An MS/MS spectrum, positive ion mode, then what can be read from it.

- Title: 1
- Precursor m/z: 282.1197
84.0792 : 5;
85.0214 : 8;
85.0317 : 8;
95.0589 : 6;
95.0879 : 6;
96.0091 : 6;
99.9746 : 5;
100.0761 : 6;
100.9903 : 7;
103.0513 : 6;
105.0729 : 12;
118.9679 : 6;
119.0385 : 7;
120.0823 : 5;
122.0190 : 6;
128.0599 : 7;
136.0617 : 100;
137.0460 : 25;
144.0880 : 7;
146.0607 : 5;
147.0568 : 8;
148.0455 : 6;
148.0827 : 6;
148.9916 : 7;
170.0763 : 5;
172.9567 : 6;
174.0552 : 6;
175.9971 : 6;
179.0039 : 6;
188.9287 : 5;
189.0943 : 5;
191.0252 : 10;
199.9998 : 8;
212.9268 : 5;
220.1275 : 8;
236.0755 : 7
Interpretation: Likely formula C11H15N5O4 ([M+H]+, ion C11H16N5O4+). Confidence 0.90. Retention time: 107 s.
Peaks: 147.0568: C8H7N2O+; 146.0607: C9H8NO+; 137.0460: C5H5N4O+; 136.0617: C5H6N5+; 120.0823: C8H10N+; 103.0513: C3H7N2O2+; 100.0761: C5H10NO+; 96.0091: C4H2NO2+
Ranked candidates for C11H15N5O4 [M+H]+: 0.11 3'-O-Methyladenosine, COC1C(CO)OC(n2cnc3c(N)ncnc32)C1O; 0.04 CC1OC(CO)(n2cnc3c(N)ncnc32)C(O)C1O; 0.03 CC1(O)C(CO)OC(n2cnc3c(N)ncnc32)C1O; 0.82 other

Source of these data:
Sample origin: Mus musculus
Acquired on: maXis
Study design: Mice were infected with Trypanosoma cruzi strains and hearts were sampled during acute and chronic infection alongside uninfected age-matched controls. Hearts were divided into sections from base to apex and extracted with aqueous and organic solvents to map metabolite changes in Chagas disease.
Material: heart tissue
Health: uninfected control
Title: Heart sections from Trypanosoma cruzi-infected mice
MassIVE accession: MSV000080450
